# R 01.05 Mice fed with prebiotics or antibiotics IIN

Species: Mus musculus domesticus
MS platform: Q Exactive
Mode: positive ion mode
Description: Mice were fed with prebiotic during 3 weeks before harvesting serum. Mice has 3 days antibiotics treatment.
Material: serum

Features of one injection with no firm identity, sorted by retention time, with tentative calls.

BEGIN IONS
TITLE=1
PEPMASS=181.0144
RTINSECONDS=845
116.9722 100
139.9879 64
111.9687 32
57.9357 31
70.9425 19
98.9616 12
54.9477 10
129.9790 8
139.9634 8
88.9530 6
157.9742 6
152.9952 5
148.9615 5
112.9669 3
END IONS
Likely inorganic or metal-containing ion. (p = 0.80)

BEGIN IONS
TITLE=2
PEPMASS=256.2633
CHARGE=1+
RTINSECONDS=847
256.2636 100 C16H34NO+ (precursor)
57.0707 21 C4H9+
88.0762 17 C4H10NO+
67.9947 11
102.0919 7 C5H12NO+
71.0863 6 C5H11+
55.0551 5 C4H7+
86.0969 4 C5H12N+
74.0607 4 C3H8NO+
75.0538 3
END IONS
[M+H]+ of C16H33NO; probably Palmitamide, CCCCCCCCCCCCCCCC(N)=O or a near isomer. Likely class: Fatty Acyls. (p = 0.81).
Structure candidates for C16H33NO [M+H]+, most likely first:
  Palmitamide, CCCCCCCCCCCCCCCC(N)=O: 0.81
  other: 0.19

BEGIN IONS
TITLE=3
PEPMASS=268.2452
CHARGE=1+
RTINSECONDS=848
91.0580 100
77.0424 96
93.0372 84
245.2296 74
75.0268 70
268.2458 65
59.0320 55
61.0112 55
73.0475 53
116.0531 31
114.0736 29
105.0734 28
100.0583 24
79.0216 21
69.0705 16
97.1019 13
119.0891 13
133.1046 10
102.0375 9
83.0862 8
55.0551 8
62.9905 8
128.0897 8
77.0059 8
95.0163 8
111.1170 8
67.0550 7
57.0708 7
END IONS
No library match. No confident formula. By mass alone: 67.0550 C5H7+.

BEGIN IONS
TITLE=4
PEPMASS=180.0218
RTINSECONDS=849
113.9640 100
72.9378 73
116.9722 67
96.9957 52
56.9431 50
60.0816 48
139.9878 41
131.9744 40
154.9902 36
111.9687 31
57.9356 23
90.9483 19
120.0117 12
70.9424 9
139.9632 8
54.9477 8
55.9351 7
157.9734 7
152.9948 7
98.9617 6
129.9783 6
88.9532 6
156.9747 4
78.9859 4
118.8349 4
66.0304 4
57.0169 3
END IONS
Likely inorganic or metal-containing ion. (p = 0.80)

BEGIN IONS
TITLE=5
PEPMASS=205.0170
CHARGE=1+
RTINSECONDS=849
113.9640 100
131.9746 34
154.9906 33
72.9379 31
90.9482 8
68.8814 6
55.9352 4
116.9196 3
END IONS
Likely inorganic or metal-containing ion. (p = 0.80)

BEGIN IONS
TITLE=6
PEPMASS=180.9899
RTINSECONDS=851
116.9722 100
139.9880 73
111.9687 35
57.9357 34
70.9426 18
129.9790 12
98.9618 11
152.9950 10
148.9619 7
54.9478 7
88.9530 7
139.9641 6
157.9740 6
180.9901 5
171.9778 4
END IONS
Likely inorganic or metal-containing ion. (p = 0.80)

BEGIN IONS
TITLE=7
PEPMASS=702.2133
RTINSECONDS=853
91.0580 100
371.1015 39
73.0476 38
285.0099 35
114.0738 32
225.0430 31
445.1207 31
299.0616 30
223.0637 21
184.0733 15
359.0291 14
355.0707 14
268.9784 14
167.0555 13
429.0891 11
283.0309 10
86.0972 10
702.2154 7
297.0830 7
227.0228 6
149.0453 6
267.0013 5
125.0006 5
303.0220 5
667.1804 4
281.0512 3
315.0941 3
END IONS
Likely siloxane background ion. (p = 0.95)

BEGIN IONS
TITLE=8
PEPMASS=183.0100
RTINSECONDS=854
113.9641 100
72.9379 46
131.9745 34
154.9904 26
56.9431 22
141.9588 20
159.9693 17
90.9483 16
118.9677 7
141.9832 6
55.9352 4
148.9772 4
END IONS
Likely inorganic or metal-containing ion. (p = 0.80)

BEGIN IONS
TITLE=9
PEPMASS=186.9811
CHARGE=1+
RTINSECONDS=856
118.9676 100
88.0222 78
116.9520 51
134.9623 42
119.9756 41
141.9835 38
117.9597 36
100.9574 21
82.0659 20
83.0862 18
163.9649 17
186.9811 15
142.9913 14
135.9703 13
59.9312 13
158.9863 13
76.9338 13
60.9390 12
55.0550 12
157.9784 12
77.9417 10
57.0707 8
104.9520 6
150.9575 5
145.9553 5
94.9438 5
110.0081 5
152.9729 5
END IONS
Likely inorganic or metal-containing ion. (p = 0.80)

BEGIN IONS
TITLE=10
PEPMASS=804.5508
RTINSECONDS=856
86.0971 100 C5H12N+
146.9818 80 C2H5NaO4P+
804.5525 38 C44H80NNaO8P+ (precursor)
71.0736 28
57.0707 28 C4H9+
81.0706 24 C6H9+
67.0550 21 C5H7+
184.0733 18
91.0547 16 C7H7+
95.0860 16 C7H11+
71.0862 12 C5H11+
55.0551 11 C4H7+
69.0707 10 C5H9+
79.0550 9 C6H7+
56.0503 9 C3H6N+
93.0706 9 C7H9+
109.1017 7 C8H13+
105.0702 6 C8H9+
85.1018 6 C6H13+
117.0701 5 C9H9+
123.1174 5 C9H15+
621.4838 5
124.9997 5
83.0862 5 C6H11+
313.2729 4
53.0395 4
119.0856 4
60.0815 4
END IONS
C44H80NNaO8P+; most likely C44H80NO8P as [M+Na]+. No structure assigned. Likely class: Glycerophospholipids. (p = 0.90)

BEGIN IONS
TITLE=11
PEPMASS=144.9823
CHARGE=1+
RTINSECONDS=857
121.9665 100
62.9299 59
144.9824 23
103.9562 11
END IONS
Likely inorganic or metal-containing ion. (p = 0.80)

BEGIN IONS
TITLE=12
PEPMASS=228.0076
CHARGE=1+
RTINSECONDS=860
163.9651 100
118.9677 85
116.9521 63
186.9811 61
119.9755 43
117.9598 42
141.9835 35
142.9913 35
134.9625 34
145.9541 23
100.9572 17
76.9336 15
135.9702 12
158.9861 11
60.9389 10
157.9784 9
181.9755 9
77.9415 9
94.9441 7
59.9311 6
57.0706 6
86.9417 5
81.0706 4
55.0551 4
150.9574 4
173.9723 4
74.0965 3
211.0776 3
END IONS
Likely inorganic or metal-containing ion. (p = 0.80)

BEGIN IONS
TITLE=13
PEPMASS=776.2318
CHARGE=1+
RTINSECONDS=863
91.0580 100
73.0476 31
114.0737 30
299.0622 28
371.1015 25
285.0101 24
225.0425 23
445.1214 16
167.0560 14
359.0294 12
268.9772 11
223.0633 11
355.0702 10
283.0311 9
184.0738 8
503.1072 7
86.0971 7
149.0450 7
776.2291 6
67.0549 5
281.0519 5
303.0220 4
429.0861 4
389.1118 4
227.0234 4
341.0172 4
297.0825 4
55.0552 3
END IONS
Likely siloxane background ion. (p = 0.95)

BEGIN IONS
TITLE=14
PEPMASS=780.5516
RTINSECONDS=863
86.0972 100 C5H12N+
146.9821 81 C2H5NaO4P+
780.5513 51 C42H80NNaO8P+ (precursor)
57.0708 35 C4H9+
67.0551 33 C5H7+
81.0706 30 C6H9+
95.0863 26 C7H11+
184.0736 23
71.0738 20
71.0864 15 C5H11+
69.0707 12 C5H9+
55.0552 10 C4H7+
109.1018 10 C8H13+
56.0503 9 C3H6N+
83.0861 7 C6H11+
125.0003 7
79.0550 7 C6H7+
85.1018 6 C6H13+
93.0705 5 C7H9+
575.5018 5 C35H68NaO4+
97.1018 4 C7H13+
91.0546 4 C7H7+
597.4865 4
60.0816 3
123.1174 3
END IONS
C42H80NNaO8P+; most likely C42H80NO8P as [M+Na]+. No structure assigned. (p = 0.89)

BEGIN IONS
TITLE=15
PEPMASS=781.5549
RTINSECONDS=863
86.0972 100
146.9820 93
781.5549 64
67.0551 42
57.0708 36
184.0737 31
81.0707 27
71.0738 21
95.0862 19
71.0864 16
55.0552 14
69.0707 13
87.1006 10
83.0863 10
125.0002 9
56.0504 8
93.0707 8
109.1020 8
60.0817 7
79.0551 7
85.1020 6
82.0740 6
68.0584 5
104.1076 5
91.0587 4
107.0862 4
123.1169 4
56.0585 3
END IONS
Likely the lipid PC 34:2 (C42H80NO8P, [M+Na]+). What was isolated is the M+1 isotope of that ion. (p = 0.82)

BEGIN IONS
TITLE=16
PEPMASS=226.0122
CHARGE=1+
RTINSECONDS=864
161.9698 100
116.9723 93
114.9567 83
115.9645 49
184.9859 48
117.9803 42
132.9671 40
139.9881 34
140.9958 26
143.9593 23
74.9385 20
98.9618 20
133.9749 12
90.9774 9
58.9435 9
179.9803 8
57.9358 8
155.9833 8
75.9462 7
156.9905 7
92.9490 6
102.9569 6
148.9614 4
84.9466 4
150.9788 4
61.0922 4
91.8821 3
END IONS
Likely inorganic or metal-containing ion. (p = 0.80)

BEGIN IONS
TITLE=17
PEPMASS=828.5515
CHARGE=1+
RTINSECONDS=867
86.0972 100 C5H12N+
146.9820 86 C2H5NaO4P+
828.5507 37 C46H80NNaO8P+ (precursor)
57.0708 27 C4H9+
67.0551 26 C5H7+
71.0738 25
91.0549 19 C7H7+
81.0707 19 C6H9+
79.0550 19 C6H7+
71.0864 17 C5H11+
95.0862 16 C7H11+
93.0705 11 C7H9+
105.0703 10 C8H9+
56.0503 10 C3H6N+
55.0551 10 C4H7+
69.0705 8 C5H9+
85.1021 8 C6H13+
117.0701 7 C9H9+
83.0862 7 C6H11+
109.1019 7 C8H13+
119.0861 7 C9H11+
645.4837 6
131.0858 6 C10H11+
53.0395 5 C4H5+
95.0497 4
107.0861 3
97.1020 3
END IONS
Likely the lipid PC 38:6 (C46H80NO8P, [M+Na]+). (p = 0.84)

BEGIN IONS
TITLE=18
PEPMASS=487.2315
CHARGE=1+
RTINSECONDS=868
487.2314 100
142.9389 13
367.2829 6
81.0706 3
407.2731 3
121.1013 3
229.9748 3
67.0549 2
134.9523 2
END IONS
Tentative composition C25H36NaO8+. This scan alone may not settle the call.

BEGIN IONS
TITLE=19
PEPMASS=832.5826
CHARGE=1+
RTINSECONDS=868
86.0972 100 C5H12N+
146.9820 63 C2H5NaO4P+
184.0736 51
832.5833 30 C46H84NNaO8P+ (precursor)
71.0738 25
57.0708 24 C4H9+
67.0552 21 C5H7+
81.0708 19 C6H9+
91.0549 17 C7H7+
125.0003 16
71.0863 13 C5H11+
95.0862 11 C7H11+
55.0550 11 C4H7+
60.0817 10 C3H10N+
79.0549 10 C6H7+
56.0503 9 C3H6N+
69.0706 9 C5H9+
93.0706 8 C7H9+
105.0705 8 C8H9+
119.0858 7 C9H11+
341.3050 5 C21H41O3+
104.1080 4 C5H14NO+
97.1018 4 C7H13+
85.1019 4
649.5222 4
69.0763 4
END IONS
Tentatively the lipid PC 38:4 (C46H84NO8P, [M+Na]+). (p = 0.69)
